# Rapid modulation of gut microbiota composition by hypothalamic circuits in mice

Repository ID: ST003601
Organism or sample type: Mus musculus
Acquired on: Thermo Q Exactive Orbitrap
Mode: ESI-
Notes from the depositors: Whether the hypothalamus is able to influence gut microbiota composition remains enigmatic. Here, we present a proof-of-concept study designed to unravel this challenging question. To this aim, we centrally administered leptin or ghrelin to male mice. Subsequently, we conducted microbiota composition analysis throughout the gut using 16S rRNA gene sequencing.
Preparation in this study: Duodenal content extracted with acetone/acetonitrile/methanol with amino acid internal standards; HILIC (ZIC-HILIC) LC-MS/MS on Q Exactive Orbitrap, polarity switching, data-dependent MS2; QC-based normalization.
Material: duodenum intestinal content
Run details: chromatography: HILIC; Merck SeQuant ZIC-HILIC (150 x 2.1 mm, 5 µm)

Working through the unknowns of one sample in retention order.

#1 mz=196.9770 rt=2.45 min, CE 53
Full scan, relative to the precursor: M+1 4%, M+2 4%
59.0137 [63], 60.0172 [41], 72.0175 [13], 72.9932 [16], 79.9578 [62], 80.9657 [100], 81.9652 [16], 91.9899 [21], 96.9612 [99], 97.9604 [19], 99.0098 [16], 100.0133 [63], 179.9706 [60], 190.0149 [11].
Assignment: Small ions: 72.9932 C2HO3-, 59.0137 C2H3O2-.

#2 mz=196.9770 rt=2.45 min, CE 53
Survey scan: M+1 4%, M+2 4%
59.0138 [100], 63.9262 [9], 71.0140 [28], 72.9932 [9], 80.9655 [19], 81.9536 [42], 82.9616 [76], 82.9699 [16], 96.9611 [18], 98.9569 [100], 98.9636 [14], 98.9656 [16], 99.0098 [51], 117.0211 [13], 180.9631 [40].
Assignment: Losses from the precursor: SO3 to 117.0211. Small ions: 72.9932 C2HO3-, 71.0140 C3H3O2-, 59.0138 C2H3O2-.

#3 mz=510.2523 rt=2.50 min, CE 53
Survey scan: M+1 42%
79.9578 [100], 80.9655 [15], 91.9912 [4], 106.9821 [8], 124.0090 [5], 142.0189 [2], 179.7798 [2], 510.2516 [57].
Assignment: Tentative composition C26H40NO7S-. Class: Steroids and steroid derivatives. Confidence 0.68.
Assigned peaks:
- 510.2516 = C26H40NO7S- precursor
- 80.9655 = HO3S-

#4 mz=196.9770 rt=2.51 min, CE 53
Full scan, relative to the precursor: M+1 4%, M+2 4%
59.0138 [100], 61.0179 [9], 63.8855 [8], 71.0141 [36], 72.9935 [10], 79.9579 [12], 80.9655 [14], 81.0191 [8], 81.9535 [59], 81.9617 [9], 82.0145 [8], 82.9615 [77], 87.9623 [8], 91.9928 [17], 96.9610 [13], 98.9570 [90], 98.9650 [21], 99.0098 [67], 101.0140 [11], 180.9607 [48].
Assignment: Small ions: 72.9935 C2HO3-, 71.0141 C3H3O2-, 59.0138 C2H3O2-.

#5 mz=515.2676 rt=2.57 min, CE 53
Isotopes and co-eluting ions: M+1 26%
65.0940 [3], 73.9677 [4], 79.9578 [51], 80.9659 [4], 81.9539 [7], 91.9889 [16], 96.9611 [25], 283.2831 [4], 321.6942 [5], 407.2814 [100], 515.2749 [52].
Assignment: Candidate ion formulas, none certain: C26H43O8S- 0.17.

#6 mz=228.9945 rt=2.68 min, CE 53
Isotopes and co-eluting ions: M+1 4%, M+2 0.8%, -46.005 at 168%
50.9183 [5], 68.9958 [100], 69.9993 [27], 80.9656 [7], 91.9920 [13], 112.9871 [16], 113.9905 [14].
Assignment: Composition C4H3F6O4-; not identified further. This scan alone may not settle the call. Confidence 0.96.
Assigned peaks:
- 68.9958 = CF3-

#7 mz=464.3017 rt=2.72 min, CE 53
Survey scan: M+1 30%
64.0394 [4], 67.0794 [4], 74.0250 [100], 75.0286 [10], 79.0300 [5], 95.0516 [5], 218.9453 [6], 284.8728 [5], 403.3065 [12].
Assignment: [M-H]- of C26H43NO6; probably glycocholic acid, CC(CCC(=O)NCC(=O)O)C1CCC2C3C(O)CC4CC(O)CCC4(C)C3CC(O)C12C or a near isomer. Class: Steroids and steroid derivatives. This scan alone may not settle the call. Confidence 0.79.
Ranked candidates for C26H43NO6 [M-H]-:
- glycohyocholic acid, CC(CCC(=O)NCC(=O)O)C1CCC2C3C(O)C(O)C4CC(O)CCC4(C)C3CCC12C (0.14)
- glycocholic acid, CC(CCC(=O)NCC(=O)O)C1CCC2C3C(O)CC4CC(O)CCC4(C)C3CC(O)C12C (0.14)
- CC(CCC(=O)NCC(=O)O)C1CCC2C3(O)CCC4CC(O)CCC4(C)C3CC(O)C12C (0.03)
- none of these (0.69)
Assigned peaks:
- 74.0250 = C2H4NO2-

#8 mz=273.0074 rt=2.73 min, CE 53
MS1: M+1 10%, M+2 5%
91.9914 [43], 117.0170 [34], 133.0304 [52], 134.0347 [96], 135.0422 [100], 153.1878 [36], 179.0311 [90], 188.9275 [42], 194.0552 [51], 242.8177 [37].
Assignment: Tentative composition C10H9O7S-. Some main peaks are unassigned, so the spectrum may be mixed.

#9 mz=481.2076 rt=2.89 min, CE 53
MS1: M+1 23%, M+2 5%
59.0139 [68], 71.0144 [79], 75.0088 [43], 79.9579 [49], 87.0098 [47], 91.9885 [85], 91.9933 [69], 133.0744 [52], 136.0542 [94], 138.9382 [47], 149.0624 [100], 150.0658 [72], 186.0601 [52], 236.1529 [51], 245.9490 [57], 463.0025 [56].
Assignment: Composition C24H33O10-; not identified further. This scan alone may not settle the call. Some main peaks are unassigned, so the spectrum may be mixed.

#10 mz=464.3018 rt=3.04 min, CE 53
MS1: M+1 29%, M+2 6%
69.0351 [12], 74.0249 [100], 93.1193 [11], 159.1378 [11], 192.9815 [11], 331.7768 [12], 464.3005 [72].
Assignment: Ion C26H42NO6-, likely [M-H]- of C26H43NO6; structure open. Confidence 0.89.
Ranked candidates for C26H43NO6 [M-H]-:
- CC(CCC(=O)NCC(=O)O)C1CCC2C3CC(O)C4CC(O)CCC4(C)C3CC(O)C12C (0.17)
- none of these (0.83)
Assigned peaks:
- 464.3005 = C26H42NO6- precursor
- 74.0249 = C2H4NO2-
- 69.0351 = C4H5O-

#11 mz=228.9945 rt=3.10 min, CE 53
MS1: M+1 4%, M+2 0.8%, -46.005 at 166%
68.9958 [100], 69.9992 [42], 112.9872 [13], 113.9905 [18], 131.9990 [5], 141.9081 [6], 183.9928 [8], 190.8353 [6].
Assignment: Composition C4H3F6O4-; not identified further. Class: Organooxygen compounds. This scan alone may not settle the call. Confidence 0.97.
Assigned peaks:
- 68.9958 = CF3-

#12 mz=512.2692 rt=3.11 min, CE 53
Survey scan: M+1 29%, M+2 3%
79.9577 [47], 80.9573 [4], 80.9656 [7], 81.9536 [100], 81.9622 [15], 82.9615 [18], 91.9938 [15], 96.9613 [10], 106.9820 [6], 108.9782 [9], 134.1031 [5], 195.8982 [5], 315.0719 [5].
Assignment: Ion C26H42NO7S-, likely [M-H]- of C26H43NO7S; structure open. Some main peaks are unassigned, so the spectrum may be mixed.

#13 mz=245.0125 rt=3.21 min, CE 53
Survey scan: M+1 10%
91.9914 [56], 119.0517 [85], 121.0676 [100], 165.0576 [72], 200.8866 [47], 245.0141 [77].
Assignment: Composition C9H9O6S-; not identified further. Some main peaks are unassigned, so the spectrum may be mixed.

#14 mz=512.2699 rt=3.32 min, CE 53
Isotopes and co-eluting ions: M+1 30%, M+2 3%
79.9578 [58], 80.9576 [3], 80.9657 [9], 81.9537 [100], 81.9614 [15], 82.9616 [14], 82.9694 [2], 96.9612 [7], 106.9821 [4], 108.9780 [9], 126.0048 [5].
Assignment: Ion C26H42NO7S-, likely [M-H]- of C26H43NO7S; structure open. Some main peaks are unassigned, so the spectrum may be mixed.

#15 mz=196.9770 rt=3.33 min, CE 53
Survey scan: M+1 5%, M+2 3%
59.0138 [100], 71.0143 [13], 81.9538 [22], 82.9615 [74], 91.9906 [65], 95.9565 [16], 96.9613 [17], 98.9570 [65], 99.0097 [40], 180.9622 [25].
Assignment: Small ions: 71.0143 C3H3O2-, 59.0138 C2H3O2-.

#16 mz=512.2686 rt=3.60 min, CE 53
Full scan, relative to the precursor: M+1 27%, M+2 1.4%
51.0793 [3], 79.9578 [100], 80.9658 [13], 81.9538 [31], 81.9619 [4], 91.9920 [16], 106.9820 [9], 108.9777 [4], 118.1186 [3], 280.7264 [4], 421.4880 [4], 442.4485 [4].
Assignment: Ion C26H42NO7S-, likely [M-H]- of C26H43NO7S; structure open. Class: Steroids and steroid derivatives. Confidence 0.90.
Ranked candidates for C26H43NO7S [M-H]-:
- CC(C=CC(=O)NCCS(=O)(=O)O)C1CCC2C3C(O)C(O)C4CC(O)CCC4(C)C3CCC12C (0.15)
- CC(CCC(=O)NCCS(=O)(=O)O)C1CCC2C3C(O)C=C4CC(O)CCC4(C)C3CC(O)C12C (in silico) (0.03)
- none of these (0.82)
Assigned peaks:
- 108.9777 = CHO6-
- 80.9658 = HO3S-
